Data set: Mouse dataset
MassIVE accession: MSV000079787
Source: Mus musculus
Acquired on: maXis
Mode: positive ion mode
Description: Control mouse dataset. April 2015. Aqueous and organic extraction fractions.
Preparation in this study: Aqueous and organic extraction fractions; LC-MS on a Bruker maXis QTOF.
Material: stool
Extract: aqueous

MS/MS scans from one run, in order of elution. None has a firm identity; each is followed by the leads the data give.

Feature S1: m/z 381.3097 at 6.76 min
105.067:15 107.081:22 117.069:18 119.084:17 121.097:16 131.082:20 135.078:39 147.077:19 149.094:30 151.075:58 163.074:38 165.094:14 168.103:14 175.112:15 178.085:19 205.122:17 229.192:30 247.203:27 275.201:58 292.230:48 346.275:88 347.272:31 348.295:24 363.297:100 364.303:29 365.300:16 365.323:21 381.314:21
Ion formula probably C22H41N2O3+. Estimated probability 0.55.
Peak formulas, by exact mass: 105.067: C3H9N2O2+ | 107.081: C3H11N2O2+ | 117.069: C9H9+ | 119.084: C9H11+ | 121.097: C4H13N2O2+ | 149.094: C10H13O+ | 151.075: C9H11O2+ | 163.074: C10H11O2+ | 175.112: C12H15O+ | 178.085: C10H12NO2+ | 205.122: C13H17O2+ | 247.203: C17H27O+ | 346.275: C22H36NO2+ (loss of H2O + NH3) | 363.297: C22H39N2O2+ (loss of H2O)

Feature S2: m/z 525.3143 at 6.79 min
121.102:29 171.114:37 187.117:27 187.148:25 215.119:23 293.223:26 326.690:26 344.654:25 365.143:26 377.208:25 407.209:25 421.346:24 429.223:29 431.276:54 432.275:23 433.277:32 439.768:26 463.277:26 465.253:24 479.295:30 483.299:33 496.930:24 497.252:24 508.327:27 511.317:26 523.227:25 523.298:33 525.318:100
Composition C30H46NaO6+; not identified further. This ion alone may not settle the call. Much of the strong signal is not assigned to this ion.

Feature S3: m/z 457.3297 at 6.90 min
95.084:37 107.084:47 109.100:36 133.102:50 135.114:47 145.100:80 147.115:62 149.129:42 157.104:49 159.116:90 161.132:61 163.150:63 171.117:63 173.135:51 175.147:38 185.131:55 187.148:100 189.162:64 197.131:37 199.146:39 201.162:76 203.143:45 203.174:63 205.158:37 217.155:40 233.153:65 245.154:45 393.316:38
Likely formula C29H44O4 ([M+H]+, ion C29H45O4+). Estimated probability 0.81.
Chance of each structure for C29H44O4 [M+H]+: 30-Norhederagenin, C=C1CCC2(C(=O)O)CCC3(C)C(=CCC4C5(C)CCC(O)C(C)(CO)C5CCC43C)C2C1, p=0.16 | other, p=0.84
Peak formulas, by exact mass: 95.084: C7H11+ | 107.084: C8H11+ | 109.100: C8H13+ | 145.100: C11H13+ | 159.116: C12H15+ | 161.132: C12H17+ | 175.147: C13H19+ | 185.131: C14H17+ | 187.148: C14H19+ | 189.162: C14H21+ | 197.131: C15H17+ | 199.146: C15H19+ | 201.162: C15H21+ | 203.143: C14H19O+ | 205.158: C14H21O+ | 233.153: C15H21O2+ | 245.154: C16H21O2+ | 393.316: C28H41O+ (loss of CH2O2 + H2O)

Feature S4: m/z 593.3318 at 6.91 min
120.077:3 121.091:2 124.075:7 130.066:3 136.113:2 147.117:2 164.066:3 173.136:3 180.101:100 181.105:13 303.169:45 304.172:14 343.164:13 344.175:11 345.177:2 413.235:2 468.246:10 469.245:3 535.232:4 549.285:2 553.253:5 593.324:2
[M+H]+ of C33H44N4O6; best candidate, uncertain: Urobilinogen, CCC1=C(C)C(Cc2[nH]c(Cc3[nH]c(CC4NC(=O)C(C)=C4CC)c(C)c3CCC(=O)O)c(CCC(=O)O)c2C)NC1=O. Likely class: Tetrapyrroles and derivatives. Estimated probability 0.67.
Chance of each structure for C33H44N4O6 [M+H]+: Urobilinogen, CCC1=C(C)C(Cc2[nH]c(Cc3[nH]c(CC4NC(=O)C(C)=C4CC)c(C)c3CCC(=O)O)c(CCC(=O)O)c2C)NC1=O, p=0.67 | CCC1=C(C)C(Cc2[nH]c(Cc3[nH]c(CC4NC(=O)C(CC)=C4C)c(C)c3CCC(=O)O)c(CCC(=O)O)c2C)NC1=O, p=0.06 | other, p=0.27
Peak formulas, by exact mass: 124.075: C7H10NO+ | 180.101: C10H14NO2+ | 303.169: C17H23N2O3+ | 343.164: C19H23N2O4+ | 344.175: C22H22N3O+ | 468.246: C26H34N3O5+ | 593.324: C33H45N4O6+ (precursor)

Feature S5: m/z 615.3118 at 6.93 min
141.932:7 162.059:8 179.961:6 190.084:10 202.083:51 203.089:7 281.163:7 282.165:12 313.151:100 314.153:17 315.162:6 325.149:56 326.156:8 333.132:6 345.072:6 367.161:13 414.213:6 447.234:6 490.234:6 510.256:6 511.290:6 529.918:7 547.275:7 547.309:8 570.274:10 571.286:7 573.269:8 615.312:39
[M+Na]+ of C33H44N4O6; best candidate, uncertain: Urobilinogen, CCC1=C(C)C(Cc2[nH]c(Cc3[nH]c(CC4NC(=O)C(C)=C4CC)c(C)c3CCC(=O)O)c(CCC(=O)O)c2C)NC1=O. Likely class: Tetrapyrroles and derivatives. Estimated probability 0.50.
Chance of each structure for C33H44N4O6 [M+Na]+: Urobilinogen, CCC1=C(C)C(Cc2[nH]c(Cc3[nH]c(CC4NC(=O)C(C)=C4CC)c(C)c3CCC(=O)O)c(CCC(=O)O)c2C)NC1=O, p=0.50 | CCC1=C(C)C(Cc2[nH]c(Cc3[nH]c(CC4NC(=O)C(CC)=C4C)c(C)c3CCC(=O)O)c(CCC(=O)O)c2C)NC1=O, p=0.16 | other, p=0.34
Peak formulas, by exact mass: 202.083: C10H13NNaO2+ | 281.163: C18H21N2O+ | 547.309: C31H44N2NaO5+ (loss of C2N2O) | 570.274: C31H39N4NaO5+• | 573.269: C30H38N4NaO6+ (loss of C3H6) | 615.312: C33H44N4NaO6+ (precursor)

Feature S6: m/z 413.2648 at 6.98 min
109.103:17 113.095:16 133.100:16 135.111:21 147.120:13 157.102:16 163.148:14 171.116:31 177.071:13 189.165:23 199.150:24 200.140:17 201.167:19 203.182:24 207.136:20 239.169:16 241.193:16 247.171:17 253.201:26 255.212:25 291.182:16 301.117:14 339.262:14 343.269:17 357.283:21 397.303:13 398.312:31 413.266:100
Composition C24H38NaO4+; not identified further. This scan alone may not settle the call. Much of the strong signal is not assigned to this ion.

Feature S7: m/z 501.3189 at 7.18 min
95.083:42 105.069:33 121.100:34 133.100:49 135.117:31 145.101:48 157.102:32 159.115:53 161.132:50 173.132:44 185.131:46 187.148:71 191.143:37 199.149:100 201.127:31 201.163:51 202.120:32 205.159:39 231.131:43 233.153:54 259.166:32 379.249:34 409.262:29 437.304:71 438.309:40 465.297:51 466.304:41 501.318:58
Ion formula probably C30H45O6+. Estimated probability 0.80.
Peak formulas, by exact mass: 105.069: C8H9+ | 121.100: C9H13+ | 133.100: C10H13+ | 135.117: C10H15+ | 145.101: C11H13+ | 159.115: C12H15+ | 161.132: C12H17+ | 173.132: C13H17+ | 185.131: C14H17+ | 187.148: C14H19+ | 191.143: C13H19O+ | 201.127: C14H17O+ | 201.163: C15H21+ | 205.159: C14H21O+ | 233.153: C15H21O2+ | 259.166: C17H23O2+ | 379.249: C22H35O5+ | 437.304: C29H41O3+ (loss of CH2O2 + H2O) | 438.309: C29H42O3+• | 465.297: C30H41O4+ (loss of 2 H2O) | 466.304: C30H42O4+• | 501.318: C30H45O6+ (precursor)

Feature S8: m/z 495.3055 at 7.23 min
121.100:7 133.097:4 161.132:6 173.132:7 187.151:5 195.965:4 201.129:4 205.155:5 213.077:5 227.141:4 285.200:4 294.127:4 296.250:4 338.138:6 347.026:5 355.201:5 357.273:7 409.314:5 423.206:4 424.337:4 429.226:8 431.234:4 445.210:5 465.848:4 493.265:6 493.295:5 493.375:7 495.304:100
Ion formula probably C29H44NaO5+. This ion alone may not settle the call.

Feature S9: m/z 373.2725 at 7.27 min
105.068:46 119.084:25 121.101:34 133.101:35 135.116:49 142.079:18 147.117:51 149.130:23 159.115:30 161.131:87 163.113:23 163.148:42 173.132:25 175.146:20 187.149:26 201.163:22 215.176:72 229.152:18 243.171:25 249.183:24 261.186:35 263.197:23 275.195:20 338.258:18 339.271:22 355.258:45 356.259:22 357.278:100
Composition C24H37O3+; not identified further.

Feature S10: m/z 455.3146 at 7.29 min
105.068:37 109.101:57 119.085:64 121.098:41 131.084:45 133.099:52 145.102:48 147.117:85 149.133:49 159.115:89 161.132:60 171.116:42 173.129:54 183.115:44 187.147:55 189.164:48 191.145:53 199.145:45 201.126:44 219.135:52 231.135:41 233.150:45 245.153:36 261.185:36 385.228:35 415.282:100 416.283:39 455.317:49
Ion formula probably C29H43O4+. Estimated probability 0.88.
Peak formulas, by exact mass: 105.068: C8H9+ | 109.101: C8H13+ | 119.085: C9H11+ | 131.084: C10H11+ | 133.099: C10H13+ | 147.117: C11H15+ | 149.133: C11H17+ | 159.115: C12H15+ | 161.132: C12H17+ | 171.116: C13H15+ | 183.115: C14H15+ | 187.147: C14H19+ | 189.164: C14H21+ | 201.126: C14H17O+ | 231.135: C15H19O2+ | 245.153: C16H21O2+ | 261.185: C17H25O2+ | 415.282: C26H39O4+ (loss of C3H4) | 455.317: C29H43O4+ (precursor)

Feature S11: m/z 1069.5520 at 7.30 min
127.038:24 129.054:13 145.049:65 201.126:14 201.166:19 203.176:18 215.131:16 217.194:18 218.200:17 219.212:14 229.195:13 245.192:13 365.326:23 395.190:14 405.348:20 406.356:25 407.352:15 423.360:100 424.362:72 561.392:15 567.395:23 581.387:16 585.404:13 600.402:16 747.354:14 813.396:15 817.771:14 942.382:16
Tentatively Soyasaponin bg, CC1=C(O)C(=O)CC(OC2CC(C)(C)CC3C4=CCC5C6(C)CCC(OC7OC(C(=O)O)C(O)C(O)C7OC7OC(CO)C(O)C(O)C7OC7OC(C)C(O)C(O)C7O)C(C)(CO)C6CCC5(C)C4(C)CCC23C)O1 or a related isomer (C54H84O21, [M+H]+).

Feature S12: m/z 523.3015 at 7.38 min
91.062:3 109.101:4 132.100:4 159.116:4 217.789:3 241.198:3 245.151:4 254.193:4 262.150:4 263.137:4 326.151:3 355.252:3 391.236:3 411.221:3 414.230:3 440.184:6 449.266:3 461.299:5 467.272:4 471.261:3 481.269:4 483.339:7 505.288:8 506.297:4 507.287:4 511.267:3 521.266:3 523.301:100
Ion formula probably C30H44NaO6+.

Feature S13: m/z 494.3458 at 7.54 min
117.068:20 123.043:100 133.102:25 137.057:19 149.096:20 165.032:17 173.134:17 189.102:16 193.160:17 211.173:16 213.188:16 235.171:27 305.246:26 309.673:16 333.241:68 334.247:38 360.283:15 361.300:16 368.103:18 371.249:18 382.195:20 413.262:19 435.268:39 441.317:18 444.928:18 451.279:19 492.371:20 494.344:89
Ion formula probably C28H48NO6+.

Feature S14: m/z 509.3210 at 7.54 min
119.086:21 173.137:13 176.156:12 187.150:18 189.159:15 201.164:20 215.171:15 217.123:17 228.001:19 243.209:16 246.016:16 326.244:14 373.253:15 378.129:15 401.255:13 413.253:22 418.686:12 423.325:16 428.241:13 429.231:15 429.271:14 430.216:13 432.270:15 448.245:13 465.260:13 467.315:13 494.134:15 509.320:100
Composition C30H46NaO5+; not identified further. This ion alone may not settle the call. Much of the strong signal is not assigned to this ion.

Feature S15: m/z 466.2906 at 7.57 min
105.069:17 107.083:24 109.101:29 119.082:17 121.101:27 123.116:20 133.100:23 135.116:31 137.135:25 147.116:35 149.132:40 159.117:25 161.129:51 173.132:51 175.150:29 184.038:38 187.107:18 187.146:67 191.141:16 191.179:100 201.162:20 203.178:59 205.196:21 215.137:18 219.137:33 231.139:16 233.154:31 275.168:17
Small ions: 173.132 C13H17+, 159.117 C12H15+, 149.132 C11H17+, 147.116 C11H15+, 135.116 C10H15+, 133.100 C10H13+, 123.116 C9H15+, 121.101 C9H13+, 109.101 C8H13+, 105.069 C8H9+.

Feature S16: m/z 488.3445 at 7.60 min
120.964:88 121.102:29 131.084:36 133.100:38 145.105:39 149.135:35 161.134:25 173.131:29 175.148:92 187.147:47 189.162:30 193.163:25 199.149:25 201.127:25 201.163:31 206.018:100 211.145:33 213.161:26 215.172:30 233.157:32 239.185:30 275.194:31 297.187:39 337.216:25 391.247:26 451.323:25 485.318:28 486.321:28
Ion formula probably C30H47O5+. The selected precursor is its M+1 isotope peak.

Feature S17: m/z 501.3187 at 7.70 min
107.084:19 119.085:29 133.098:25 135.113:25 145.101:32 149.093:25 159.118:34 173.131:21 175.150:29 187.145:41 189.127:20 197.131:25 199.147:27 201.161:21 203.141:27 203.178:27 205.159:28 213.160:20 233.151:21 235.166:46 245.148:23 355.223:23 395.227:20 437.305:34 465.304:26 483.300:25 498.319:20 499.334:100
Ion formula probably C30H45O6+.

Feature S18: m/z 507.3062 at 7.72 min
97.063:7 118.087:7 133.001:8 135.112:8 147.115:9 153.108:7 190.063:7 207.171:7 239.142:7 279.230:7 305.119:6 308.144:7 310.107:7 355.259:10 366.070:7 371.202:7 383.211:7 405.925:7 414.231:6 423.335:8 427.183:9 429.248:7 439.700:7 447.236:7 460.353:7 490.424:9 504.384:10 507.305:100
Composition C30H44NaO5+; not identified further. This ion alone may not settle the call.

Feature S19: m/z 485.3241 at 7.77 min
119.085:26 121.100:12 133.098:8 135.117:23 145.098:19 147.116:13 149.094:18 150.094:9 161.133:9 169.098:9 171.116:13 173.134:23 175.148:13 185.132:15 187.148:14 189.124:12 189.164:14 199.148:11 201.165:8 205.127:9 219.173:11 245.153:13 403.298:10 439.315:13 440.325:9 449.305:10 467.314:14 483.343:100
Likely formula C30H44O5 ([M+H]+, ion C30H45O5+). Estimated probability 0.82.
Peak formulas, by exact mass: 119.085: C9H11+ | 121.100: C9H13+ | 135.117: C10H15+ | 147.116: C11H15+ | 161.133: C12H17+ | 171.116: C13H15+ | 175.148: C13H19+ | 185.132: C14H17+ | 187.148: C14H19+ | 189.164: C14H21+ | 199.148: C15H19+ | 219.173: C15H23O+ | 245.153: C16H21O2+ | 403.298: C29H39O+ (loss of CH6O4) | 439.315: C29H43O3+ (loss of CH2O2) | 449.305: C30H41O3+ (loss of 2 H2O) | 467.314: C30H43O4+ (loss of H2O)
